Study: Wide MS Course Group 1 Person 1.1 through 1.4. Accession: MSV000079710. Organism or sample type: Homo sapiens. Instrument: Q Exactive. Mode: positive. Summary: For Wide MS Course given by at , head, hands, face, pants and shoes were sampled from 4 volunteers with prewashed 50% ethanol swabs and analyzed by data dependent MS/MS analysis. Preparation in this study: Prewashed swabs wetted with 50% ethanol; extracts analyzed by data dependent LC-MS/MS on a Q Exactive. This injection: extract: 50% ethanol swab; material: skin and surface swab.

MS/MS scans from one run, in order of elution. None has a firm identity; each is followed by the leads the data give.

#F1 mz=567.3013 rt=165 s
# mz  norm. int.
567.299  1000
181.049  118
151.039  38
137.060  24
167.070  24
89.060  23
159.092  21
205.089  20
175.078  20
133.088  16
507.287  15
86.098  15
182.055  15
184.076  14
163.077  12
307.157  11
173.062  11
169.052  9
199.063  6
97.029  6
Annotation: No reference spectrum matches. Formula: undetermined. Small ions: 159.092 C10H11N2+, 89.060 C4H9O2+. Commonly read as 159.092 (tryptophan immonium), 89.060 (polyethylene glycol unit), though other structures fit.

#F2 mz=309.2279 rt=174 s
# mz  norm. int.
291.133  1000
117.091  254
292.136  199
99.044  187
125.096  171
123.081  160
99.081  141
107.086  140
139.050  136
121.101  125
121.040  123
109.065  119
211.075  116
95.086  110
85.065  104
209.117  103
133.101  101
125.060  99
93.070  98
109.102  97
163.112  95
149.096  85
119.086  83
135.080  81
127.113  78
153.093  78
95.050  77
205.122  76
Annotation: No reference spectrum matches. Formula: undetermined. Small ions: 139.050 C6H7N2O2+, 117.091 C6H13O2+, 109.102 C8H13+, 109.065 C7H9O+, 107.086 C8H11+, 99.081 C6H11O+, 99.044 C5H7O2+, 95.086 C7H11+, 95.050 C6H7O+, 93.070 C7H9+, 85.065 C5H9O+.

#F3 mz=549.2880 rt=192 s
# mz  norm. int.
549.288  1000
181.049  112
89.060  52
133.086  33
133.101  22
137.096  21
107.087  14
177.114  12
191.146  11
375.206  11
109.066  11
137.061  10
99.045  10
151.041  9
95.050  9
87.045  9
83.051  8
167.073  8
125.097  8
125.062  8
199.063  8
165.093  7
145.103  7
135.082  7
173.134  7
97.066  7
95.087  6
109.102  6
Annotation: [M+Na]+ of C24H46O12; best candidate, uncertain: O=C(CCCCCCC(=O)OCCOCCOCCOCCO)OCCOCCOCCOCCO. Another ion of the same compound would help confirm this.
Fragment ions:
89.060: C4H9O2+
137.096: C9H13O+
181.049: C9H9O4+
549.288: C24H46NaO12+ precursor

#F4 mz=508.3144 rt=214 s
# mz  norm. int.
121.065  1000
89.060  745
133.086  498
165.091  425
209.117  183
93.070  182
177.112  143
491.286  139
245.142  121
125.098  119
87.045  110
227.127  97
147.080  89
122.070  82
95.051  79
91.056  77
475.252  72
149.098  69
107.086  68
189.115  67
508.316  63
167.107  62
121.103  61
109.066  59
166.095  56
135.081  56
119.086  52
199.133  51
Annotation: Likely OCCOCCOCCOCCOCCOCCOCCOCCOCCOc1ccccc1 (C24H42O10, [M+NH4]+). Likely class: Phenol ethers.
Fragment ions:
89.060: C4H9O2+ from *CCOCCO
93.070: C7H9+
107.086: C8H11+
119.086: C9H11+
121.065: C8H9O+ from *CCOc1ccccc1
135.081: C9H11O+
147.080: C10H11O+
165.091: C10H13O2+ from *CCOCCOc1ccccc1
167.107: C10H15O2+ from *CCOCCOc1ccccc1
177.112: C8H17O4+ from *CCOCCOCCOCCO
199.133: C11H19O3+
209.117: C12H17O3+ from *CCOCCOCCOc1ccccc1
227.127: C12H19O4+ from *OCCOCCOCCOc1ccccc1
245.142: C15H19NO2+•
491.286: C24H43O10+
508.316: C24H46NO10+ precursor
Structure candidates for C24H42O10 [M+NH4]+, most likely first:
OCCOCCOCCOCCOCCOCCOCCOCCOCCOc1ccccc1, p=74%
something else, p=26%

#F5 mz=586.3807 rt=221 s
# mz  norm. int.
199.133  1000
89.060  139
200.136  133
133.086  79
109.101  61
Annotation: C27H56NO12+; most likely C27H52O12 as [M+NH4]+. No structure assigned.
Fragment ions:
89.060: C4H9O2+
109.101: C8H13+
199.133: C11H19O3+

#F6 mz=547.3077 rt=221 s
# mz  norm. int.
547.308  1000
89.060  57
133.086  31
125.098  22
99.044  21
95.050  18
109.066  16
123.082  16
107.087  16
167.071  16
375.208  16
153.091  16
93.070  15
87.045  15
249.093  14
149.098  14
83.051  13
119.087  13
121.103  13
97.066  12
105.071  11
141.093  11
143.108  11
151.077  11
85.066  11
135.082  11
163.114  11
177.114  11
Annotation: Ion formula probably C25H48NaO11+. Another ion of the same compound would help confirm this.

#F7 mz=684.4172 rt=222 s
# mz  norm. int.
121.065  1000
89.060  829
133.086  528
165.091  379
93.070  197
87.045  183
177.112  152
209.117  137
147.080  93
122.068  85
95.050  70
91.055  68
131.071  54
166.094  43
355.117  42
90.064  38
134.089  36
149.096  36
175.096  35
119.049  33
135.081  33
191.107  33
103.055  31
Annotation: [M+NH4]+ of C32H58O14; best candidate, uncertain: OCCOCCOCCOCCOCCOCCOCCOCCOCCOCCOCCOCCOCCOc1ccccc1. Likely class: Phenol ethers.
Fragment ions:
87.045: C4H7O2+
89.060: C4H9O2+
91.055: C7H7+
93.070: C7H9+
95.050: C6H7O+
121.065: C8H9O+
131.071: C6H11O3+
147.080: C10H11O+
165.091: C10H13O2+
177.112: C8H17O4+
209.117: C12H17O3+
355.117: C20H19O6+
Structure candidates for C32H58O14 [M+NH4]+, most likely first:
OCCOCCOCCOCCOCCOCCOCCOCCOCCOCCOCCOCCOCCOc1ccccc1, p=60%
something else, p=40%

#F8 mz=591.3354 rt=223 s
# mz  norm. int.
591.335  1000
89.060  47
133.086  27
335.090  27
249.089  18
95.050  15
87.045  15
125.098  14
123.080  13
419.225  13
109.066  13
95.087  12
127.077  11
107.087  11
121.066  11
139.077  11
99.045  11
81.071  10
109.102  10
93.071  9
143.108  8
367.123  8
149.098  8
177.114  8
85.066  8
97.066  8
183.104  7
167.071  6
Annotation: Ion formula probably C27H52NaO12+. Another ion of the same compound would help confirm this.

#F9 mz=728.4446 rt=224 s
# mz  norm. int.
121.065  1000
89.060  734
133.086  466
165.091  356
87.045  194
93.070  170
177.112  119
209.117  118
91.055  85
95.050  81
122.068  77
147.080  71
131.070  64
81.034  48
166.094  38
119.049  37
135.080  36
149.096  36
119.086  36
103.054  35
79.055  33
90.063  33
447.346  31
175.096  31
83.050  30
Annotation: [M+NH4]+ of C34H62O15; best candidate, uncertain: OCCOCCOCCOCCOCCOCCOCCOCCOCCOCCOCCOCCOCCOCCOc1ccccc1. Likely class: Phenol ethers.
Fragment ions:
81.034: C5H5O+
87.045: C4H7O2+
89.060: C4H9O2+
91.055: C7H7+
93.070: C7H9+
95.050: C6H7O+
121.065: C8H9O+
131.070: C6H11O3+
147.080: C10H11O+
165.091: C10H13O2+
177.112: C8H17O4+
209.117: C12H17O3+
Structure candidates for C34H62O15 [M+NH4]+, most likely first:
OCCOCCOCCOCCOCCOCCOCCOCCOCCOCCOCCOCCOCCOCCOc1ccccc1, p=64%
something else, p=36%

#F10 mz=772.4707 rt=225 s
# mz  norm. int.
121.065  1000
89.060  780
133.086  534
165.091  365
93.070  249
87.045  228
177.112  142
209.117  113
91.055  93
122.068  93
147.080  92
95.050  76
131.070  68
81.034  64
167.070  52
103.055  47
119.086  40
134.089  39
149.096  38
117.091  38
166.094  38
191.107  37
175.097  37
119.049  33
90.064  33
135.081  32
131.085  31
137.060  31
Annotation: Likely OCCOCCOCCOCCOCCOCCOCCOCCOCCOCCOCCOCCOCCOCCOCCOc1ccccc1 (C36H66O16, [M+NH4]+). Likely class: Phenol ethers.
Fragment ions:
81.034: C5H5O+
87.045: C4H7O2+
89.060: C4H9O2+ from *CCOCCO
91.055: C7H7+
93.070: C7H9+
95.050: C6H7O+ from *Oc1ccccc1
103.055: C8H7+
119.086: C9H11+
121.065: C8H9O+ from *CCOc1ccccc1
131.070: C6H11O3+
147.080: C10H11O+
165.091: C10H13O2+ from *CCOCCOc1ccccc1
167.070: C9H11O3+
177.112: C8H17O4+ from *CCOCCOCCOCCO
209.117: C12H17O3+ from *CCOCCOCCOc1ccccc1
Structure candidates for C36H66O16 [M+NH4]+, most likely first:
OCCOCCOCCOCCOCCOCCOCCOCCOCCOCCOCCOCCOCCOCCOCCOc1ccccc1, p=72%
something else, p=28%

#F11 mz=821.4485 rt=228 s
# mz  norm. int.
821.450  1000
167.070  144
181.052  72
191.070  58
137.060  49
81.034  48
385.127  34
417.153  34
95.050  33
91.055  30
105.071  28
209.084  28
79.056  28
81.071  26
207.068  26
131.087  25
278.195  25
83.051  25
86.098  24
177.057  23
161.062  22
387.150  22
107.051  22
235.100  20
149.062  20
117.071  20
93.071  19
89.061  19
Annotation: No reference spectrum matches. Formula: undetermined. Small ions: 95.050 C6H7O+, 91.055 C7H7+, 81.034 C5H5O+. Commonly read as 91.055 (benzyl or tropylium), though other structures fit.

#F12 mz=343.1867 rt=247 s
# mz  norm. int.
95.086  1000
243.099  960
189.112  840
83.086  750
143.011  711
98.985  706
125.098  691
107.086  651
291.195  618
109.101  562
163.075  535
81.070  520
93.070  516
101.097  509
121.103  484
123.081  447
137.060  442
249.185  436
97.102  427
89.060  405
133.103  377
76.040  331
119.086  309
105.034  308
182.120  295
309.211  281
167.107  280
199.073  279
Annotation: C14H32O7P+; most likely C14H31O7P as [M+H]+. No structure assigned. This scan alone may not settle the call.
Fragment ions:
81.070: C6H9+
83.086: C6H11+
89.060: C4H9O2+
93.070: C7H9+
95.086: C7H11+
97.102: C7H13+
98.985: H4O4P+
101.097: C6H13O+
105.034: C7H5O+
107.086: C8H11+
109.101: C8H13+
119.086: C9H11+
123.081: C8H11O+
137.060: C8H9O2+
143.011: C2H8O5P+
163.075: C10H11O2+
167.107: C10H15O2+
189.112: C9H17O4+
199.073: C6H16O5P+
243.099: C8H20O6P+
Structure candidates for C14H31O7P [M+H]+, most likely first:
bis(2-butoxyethyl) 2-hydroxyethyl phosphate, CCCCOCCOP(=O)(OCCO)OCCOCCCC, p=44%
CCCCOCCOCCOP(=O)(O)OCCOCCCC (in silico), p=3%
something else, p=53%

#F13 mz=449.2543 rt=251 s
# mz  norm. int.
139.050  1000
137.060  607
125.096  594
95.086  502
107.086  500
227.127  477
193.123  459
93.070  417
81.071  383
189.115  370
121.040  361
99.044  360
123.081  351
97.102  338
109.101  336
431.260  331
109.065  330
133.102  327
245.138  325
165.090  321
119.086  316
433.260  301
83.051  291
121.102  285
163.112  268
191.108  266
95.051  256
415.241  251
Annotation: Ion formula probably C20H42NaO7S+. The call may need more than this one scan.
Fragment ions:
93.070: C7H9+
95.086: C7H11+
97.102: C7H13+
99.044: C5H7O2+
107.086: C8H11+
109.065: C7H9O+
109.101: C8H13+
119.086: C9H11+
121.102: C9H13+
123.081: C8H11O+
125.096: C8H13O+
137.060: C8H9O2+
163.112: C11H15O+
165.090: C10H13O2+
191.108: C12H15O2+
193.123: C12H17O2+
227.127: C12H19O4+
245.138: C12H21O5+
Structure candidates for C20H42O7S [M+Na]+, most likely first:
2-[2-(2-tetradecoxyethoxy)ethoxy]ethyl hydrogen sulfate, CCCCCCCCCCCCCCOCCOCCOCCOS(=O)(=O)O, p=25%
something else, p=75%

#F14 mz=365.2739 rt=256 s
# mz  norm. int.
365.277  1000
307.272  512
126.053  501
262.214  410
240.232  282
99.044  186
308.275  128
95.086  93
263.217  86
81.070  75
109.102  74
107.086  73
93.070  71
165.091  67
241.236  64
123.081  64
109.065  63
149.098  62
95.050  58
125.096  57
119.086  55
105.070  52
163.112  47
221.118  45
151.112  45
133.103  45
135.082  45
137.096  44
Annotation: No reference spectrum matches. Formula: undetermined. Small ions: 151.112 C10H15O+, 137.096 C9H13O+, 125.096 C8H13O+, 123.081 C8H11O+, 119.086 C9H11+, 109.102 C8H13+, 109.065 C7H9O+, 107.086 C8H11+, 105.070 C8H9+, 99.044 C5H7O2+, 95.086 C7H11+, 95.050 C6H7O+, 93.070 C7H9+, 81.070 C6H9+.

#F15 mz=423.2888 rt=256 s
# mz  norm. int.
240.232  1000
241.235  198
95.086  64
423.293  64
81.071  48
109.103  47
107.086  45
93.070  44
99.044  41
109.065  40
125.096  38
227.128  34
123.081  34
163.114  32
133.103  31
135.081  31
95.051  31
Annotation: [M+H]+ of C20H42N2O5S; a weak lead is CCCCCCCCCCCC(=O)NCCC[N+](C)(C)CC(O)CS(=O)(=O)[O-] or something close to it. Another ion of the same compound would help confirm this.
Fragment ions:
93.070: C7H9+
95.086: C7H11+
99.044: C5H7O2+
107.086: C8H11+
240.232: C15H30NO+
423.293: C20H43N2O5S+ precursor

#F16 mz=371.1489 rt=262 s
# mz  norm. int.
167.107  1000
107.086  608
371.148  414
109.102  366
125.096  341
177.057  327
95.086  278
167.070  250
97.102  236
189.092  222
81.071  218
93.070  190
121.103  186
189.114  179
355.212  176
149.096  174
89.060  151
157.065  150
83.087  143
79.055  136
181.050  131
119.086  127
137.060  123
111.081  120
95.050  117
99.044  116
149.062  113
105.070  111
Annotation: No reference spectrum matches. Formula: undetermined. Small ions: 149.096 C10H13O+, 125.096 C8H13O+, 119.086 C9H11+, 111.081 C7H11O+, 109.102 C8H13+, 107.086 C8H11+, 105.070 C8H9+, 99.044 C5H7O2+, 97.102 C7H13+, 95.086 C7H11+, 95.050 C6H7O+, 93.070 C7H9+, 89.060 C4H9O2+, 81.071 C6H9+, 79.055 C6H7+. Commonly read as 89.060 (polyethylene glycol unit), though other structures fit.

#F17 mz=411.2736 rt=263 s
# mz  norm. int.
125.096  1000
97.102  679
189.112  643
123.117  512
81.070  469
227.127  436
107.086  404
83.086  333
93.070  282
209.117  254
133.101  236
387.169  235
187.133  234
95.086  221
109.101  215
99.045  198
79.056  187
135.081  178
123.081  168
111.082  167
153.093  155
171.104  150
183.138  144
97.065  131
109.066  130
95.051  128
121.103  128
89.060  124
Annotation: Ion formula probably C23H39O6+.
Fragment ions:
81.070: C6H9+
83.086: C6H11+
93.070: C7H9+
95.086: C7H11+
97.065: C6H9O+
97.102: C7H13+
99.045: C5H7O2+
107.086: C8H11+
109.101: C8H13+
123.081: C8H11O+
123.117: C9H15+
125.096: C8H13O+
135.081: C9H11O+
183.138: C11H19O2+
187.133: C10H19O3+
189.112: C9H17O4+
209.117: C12H17O3+
227.127: C12H19O4+

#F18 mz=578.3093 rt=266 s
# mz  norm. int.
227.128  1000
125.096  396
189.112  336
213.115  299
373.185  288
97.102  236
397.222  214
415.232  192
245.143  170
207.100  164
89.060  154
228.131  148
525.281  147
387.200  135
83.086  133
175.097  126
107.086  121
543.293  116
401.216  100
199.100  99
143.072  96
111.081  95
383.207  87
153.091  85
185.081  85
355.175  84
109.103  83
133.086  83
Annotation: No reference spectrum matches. Formula: undetermined. Small ions: 125.096 C8H13O+, 111.081 C7H11O+, 107.086 C8H11+, 97.102 C7H13+, 89.060 C4H9O2+, 83.086 C6H11+. Commonly read as 89.060 (polyethylene glycol unit), though other structures fit.

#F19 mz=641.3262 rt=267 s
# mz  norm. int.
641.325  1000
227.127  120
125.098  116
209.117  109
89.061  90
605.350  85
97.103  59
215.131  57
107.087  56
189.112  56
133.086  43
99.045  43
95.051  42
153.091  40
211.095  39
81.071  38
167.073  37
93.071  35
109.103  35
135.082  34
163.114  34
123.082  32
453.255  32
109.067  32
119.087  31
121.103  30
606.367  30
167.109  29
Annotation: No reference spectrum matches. Formula: undetermined. Mass differences fit HCl to 605.350.
